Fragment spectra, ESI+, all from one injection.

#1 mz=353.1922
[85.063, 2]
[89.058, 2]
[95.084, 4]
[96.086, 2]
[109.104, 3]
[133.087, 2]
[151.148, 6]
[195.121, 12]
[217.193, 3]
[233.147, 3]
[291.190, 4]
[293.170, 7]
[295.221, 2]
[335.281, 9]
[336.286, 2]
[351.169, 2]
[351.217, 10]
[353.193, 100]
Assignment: Precursor loses C2H4O2 to 293.170. Tentative composition C17H30NaO6+. A better scan would help confirm this. RT 347 s.

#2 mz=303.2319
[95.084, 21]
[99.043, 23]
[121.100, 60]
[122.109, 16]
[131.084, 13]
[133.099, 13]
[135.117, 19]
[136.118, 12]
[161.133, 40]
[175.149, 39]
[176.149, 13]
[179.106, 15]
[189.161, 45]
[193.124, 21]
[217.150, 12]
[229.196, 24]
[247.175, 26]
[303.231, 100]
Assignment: Fragment formulas: 175.149 C13H19+, 161.133 C12H17+, 135.117 C10H15+, 121.100 C9H13+. Composition C20H31O2+; not identified further. RT 348 s.

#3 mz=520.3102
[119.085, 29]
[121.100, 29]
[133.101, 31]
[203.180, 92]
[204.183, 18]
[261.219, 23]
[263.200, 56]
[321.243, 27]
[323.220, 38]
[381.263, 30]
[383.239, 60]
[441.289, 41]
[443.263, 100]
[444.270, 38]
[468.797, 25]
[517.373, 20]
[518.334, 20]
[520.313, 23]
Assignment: Composition C25H46NO10+; not identified further. A better scan would help confirm this. RT 348 s.

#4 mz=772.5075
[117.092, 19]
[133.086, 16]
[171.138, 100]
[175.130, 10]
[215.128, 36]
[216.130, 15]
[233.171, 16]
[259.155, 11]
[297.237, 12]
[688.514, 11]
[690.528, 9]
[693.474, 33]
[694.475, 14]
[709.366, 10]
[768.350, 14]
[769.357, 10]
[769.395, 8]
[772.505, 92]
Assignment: C37H74NO15+; most likely C37H70O15 as [M+NH4]+. No structure assigned. A better scan would help confirm this. RT 351 s.

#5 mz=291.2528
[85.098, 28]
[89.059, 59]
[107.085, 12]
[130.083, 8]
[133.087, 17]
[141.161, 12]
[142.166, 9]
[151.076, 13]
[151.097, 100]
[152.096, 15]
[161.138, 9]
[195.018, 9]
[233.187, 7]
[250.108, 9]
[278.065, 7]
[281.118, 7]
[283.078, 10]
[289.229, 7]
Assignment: C16H35O4+; most likely C16H34O4 as [M+H]+. No structure assigned. A better scan would help confirm this. RT 351 s.
Chance of each structure for C16H34O4 [M+H]+: 2-[2-(2-decoxyethoxy)ethoxy]ethanol, CCCCCCCCCCOCCOCCOCCO, p=44% | 2-[2-(2-decan-2-yloxyethoxy)ethoxy]ethanol, CCCCCCCCC(C)OCCOCCOCCO, p=13% | 2-[2-(2-decan-3-yloxyethoxy)ethoxy]ethanol, CCCCCCCC(CC)OCCOCCOCCO, p=4% | not listed, p=39%

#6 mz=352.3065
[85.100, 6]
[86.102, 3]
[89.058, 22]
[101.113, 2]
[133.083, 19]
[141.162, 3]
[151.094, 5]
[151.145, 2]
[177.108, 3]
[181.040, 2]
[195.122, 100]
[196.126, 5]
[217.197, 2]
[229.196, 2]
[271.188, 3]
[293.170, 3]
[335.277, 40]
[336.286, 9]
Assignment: C18H42NO5+; most likely C18H38O5 as [M+NH4]+. No structure assigned. A better scan would help confirm this. RT 351 s.
Chance of each structure for C18H38O5 [M+NH4]+: 2-[2-[2-(2-decoxyethoxy)ethoxy]ethoxy]ethanol, CCCCCCCCCCOCCOCCOCCOCCO, p=39% | not listed, p=61%

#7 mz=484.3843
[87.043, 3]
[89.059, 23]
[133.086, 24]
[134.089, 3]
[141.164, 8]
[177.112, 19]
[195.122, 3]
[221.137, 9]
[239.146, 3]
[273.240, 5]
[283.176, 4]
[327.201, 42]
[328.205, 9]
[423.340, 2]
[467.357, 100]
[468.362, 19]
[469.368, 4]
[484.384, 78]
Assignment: Precursor loses NH3 to 467.357. Peaks explained: 467.357 C24H51O8+, 327.201 C14H31O8+, 133.086 C6H13O3+, 89.059 C4H9O2+. [M+NH4]+ of C24H50O8; a weak lead is CCCCCCCCCCOCCOCCOCCOCCOCCOCCOCCO or something close to it. RT 353 s.
Chance of each structure for C24H50O8 [M+NH4]+: CCCCCCCCCCOCCOCCOCCOCCOCCOCCOCCO, p=59% | CC(C)CCCCCCCOCCOCCOCCOCCOCCOCCOCCO, p=6% | not listed, p=35%

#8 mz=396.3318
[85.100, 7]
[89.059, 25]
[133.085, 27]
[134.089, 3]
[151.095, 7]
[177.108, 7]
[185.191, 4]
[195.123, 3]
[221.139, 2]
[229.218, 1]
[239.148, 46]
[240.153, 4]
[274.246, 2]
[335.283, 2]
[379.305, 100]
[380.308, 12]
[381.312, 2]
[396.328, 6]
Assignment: Precursor loses NH3 to 379.305. Peaks explained: 379.305 C20H43O6+, 239.148 C10H23O6+. [M+NH4]+ of C20H42O6; a weak lead is 2-[2-[2-[2-(2-decoxyethoxy)ethoxy]ethoxy]ethoxy]ethanol, CCCCCCCCCCOCCOCCOCCOCCOCCO or something close to it. RT 353 s.
Chance of each structure for C20H42O6 [M+NH4]+: 2-[2-[2-[2-(2-decoxyethoxy)ethoxy]ethoxy]ethoxy]ethanol, CCCCCCCCCCOCCOCCOCCOCCOCCO, p=35% | CC(C)CCCCCCCOCCOCCOCCOCCOCCO, p=11% | CCCCCCC(C)CCOCCOCCOCCOCCOCCO, p=5% | CCCCC(C)CCCCOCCOCCOCCOCCOCCO, p=5% | CCCCCCCC(C)COCCOCCOCCOCCOCCO, p=5% | not listed, p=39%

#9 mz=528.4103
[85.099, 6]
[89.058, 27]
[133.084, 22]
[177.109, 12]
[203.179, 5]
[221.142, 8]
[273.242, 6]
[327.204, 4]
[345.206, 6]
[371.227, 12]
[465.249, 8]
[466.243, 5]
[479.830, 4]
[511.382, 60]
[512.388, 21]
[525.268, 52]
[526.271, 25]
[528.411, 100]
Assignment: Precursor loses NH3 to 511.382. Tentative composition C26H58NO9+. A better scan would help confirm this. RT 354 s.

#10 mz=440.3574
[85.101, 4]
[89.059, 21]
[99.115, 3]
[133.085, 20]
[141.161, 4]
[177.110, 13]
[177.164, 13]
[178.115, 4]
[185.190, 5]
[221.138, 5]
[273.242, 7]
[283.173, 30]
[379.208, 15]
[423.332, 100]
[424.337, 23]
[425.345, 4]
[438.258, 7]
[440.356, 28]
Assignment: Precursor loses NH3 to 423.332. C22H50NO7+; most likely C22H46O7 as [M+NH4]+. No structure assigned. Class: Organooxygen compounds. A better scan would help confirm this. RT 355 s.
Chance of each structure for C22H46O7 [M+NH4]+: CCCCCCCCCCOCCOCCOCCOCCOCCOCCO, p=37% | CCCCCCCCC(C)OCCOCCOCCOCCOCCOCCO (in silico), p=4% | CCCCCC(CCC)COCCOCCOCCOCCOCCOCCO, p=4% | not listed, p=55%

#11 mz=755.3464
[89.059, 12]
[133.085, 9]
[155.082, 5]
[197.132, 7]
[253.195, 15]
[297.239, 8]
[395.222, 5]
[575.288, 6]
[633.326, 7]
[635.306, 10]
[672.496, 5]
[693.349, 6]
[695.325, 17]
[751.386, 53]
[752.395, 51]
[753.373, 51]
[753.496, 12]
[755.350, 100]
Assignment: Precursor loses C2H4O2 to 695.325. Tentative composition C35H56NaO16+. This spectrum alone may not be enough to confirm it. Much of the strong signal is not assigned to this ion. RT 355 s.

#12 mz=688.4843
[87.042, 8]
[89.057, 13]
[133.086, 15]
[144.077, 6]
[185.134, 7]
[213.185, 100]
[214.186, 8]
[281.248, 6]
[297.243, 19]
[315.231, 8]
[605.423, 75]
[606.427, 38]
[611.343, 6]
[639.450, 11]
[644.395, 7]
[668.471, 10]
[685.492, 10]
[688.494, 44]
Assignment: Tentative composition C33H70NO13+. This spectrum alone may not be enough to confirm it. RT 356 s.

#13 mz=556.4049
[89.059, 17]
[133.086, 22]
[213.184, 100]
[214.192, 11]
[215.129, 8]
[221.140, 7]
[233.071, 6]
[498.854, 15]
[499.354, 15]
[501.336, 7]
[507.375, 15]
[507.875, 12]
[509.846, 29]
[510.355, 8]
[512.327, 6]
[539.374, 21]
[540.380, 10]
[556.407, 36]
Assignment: C27H58NO10+; most likely C27H54O10 as [M+NH4]+. No structure assigned. A better scan would help confirm this. RT 356 s.
Chance of each structure for C27H54O10 [M+NH4]+: CCCCCCCCCCC(=O)OCCOCCOCCOCCOCCOCCOCCOCCO (in silico), p=17% | not listed, p=83%

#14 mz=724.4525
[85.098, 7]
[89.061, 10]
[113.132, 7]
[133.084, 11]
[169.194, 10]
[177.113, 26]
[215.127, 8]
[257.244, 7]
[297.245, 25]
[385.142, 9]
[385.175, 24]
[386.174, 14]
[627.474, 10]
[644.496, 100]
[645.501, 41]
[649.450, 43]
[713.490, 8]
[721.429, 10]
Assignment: Precursor loses SO3 to 644.496. By mass alone: 169.194 C12H25+, 113.132 C8H17+. RT 356 s.

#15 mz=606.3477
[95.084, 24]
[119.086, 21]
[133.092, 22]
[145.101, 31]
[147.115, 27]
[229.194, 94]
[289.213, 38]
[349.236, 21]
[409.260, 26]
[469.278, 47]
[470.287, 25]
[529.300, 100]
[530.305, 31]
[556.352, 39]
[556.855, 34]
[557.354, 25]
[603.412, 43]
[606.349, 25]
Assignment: Tentative composition C29H52NO12+. A better scan would help confirm this. RT 359 s.

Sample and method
Source: Homo sapiens
Acquired on: maXis impact HD
Study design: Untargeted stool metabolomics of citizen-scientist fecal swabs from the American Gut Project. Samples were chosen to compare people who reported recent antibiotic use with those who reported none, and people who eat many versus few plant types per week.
Extract: 90% ethanol-water
Material: stool (fecal swab)
Method: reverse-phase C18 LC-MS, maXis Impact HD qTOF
Title: American Gut Phase 1 - Metabolomics
Tags: human, stool, fecal, metabolome
